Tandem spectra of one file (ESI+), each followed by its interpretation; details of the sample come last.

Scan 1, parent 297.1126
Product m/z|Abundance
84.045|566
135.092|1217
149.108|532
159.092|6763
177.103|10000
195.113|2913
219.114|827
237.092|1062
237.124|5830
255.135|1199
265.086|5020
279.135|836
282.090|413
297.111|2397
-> Losses from the precursor: C2H4O2 to 237.092. Candidate ion formulas, none certain: C11H17N6O2S+ (64% of fragment height). Top candidate: [M+H]+ of C11H16N6O2S. If C11H17N6O2S+: fragment formulas: 237.092 C9H13N6S+, 149.108 C9H13N2+, 135.092 C8H11N2+, 84.045 C4H6NO+. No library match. Eluted at 8.6 min.

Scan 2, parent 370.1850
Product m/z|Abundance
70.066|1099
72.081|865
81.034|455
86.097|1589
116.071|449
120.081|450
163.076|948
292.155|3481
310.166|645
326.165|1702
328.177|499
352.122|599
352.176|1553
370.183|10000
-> Losses from the precursor: H2O to 352.176, C2H2O to 328.177, C2H4O2 to 310.166. Fragments with one fitting formula: 120.081 C8H10N+, 116.071 C5H10NO2+, 86.097 C5H12N+, 81.034 C5H5O+, 72.081 C4H10N+. Often a marker: 86.097 (leucine or isoleucine immonium); isomers are possible. No confident formula. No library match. Eluted at 8.7 min.

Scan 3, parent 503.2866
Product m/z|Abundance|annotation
70.066|7178|C4H8N+
72.082|297|
84.045|285|
86.097|963|C5H12N+
116.071|10000|C5H10NO2+
120.081|6196|C8H10N+
180.103|338|
194.118|415|C11H16NO2+
198.112|483|
213.088|332|
241.082|574|C10H13N2O5+
263.139|1388|C14H19N2O3+
279.135|3892|C14H19N2O4+
503.283|1603|C26H39N4O6+ (precursor)
-> Likely formula C26H38N4O6 ([M+H]+, ion C26H39N4O6+). Confidence 0.74. Eluted at 8.6 min.
Ranked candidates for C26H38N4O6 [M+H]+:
- Probestin, CC(C)CC(NC(=O)C(O)C(N)Cc1ccccc1)C(=O)N1CCCC1C(=O)N1CCCC1C(=O)O, p=38%
- none of these, p=62%

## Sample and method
Source given for the study: cereal vinegar sediment (food)
Acquired on: Q Exactive HF-X
This injection: method: positive mode, HSS T3, Q Exactive HF-X; material: cereal vinegar sediment; extract: 80% methanol
Study: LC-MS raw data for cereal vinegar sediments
